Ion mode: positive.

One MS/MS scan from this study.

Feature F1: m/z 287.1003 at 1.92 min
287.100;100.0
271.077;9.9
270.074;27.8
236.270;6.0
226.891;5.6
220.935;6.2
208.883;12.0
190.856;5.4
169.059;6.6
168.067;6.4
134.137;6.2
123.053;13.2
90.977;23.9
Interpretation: Likely Phenylacetylglutamine, NC(=O)CCC(NC(=O)Cc1ccccc1)C(=O)O (C13H16N2O4, [M+Na]+).
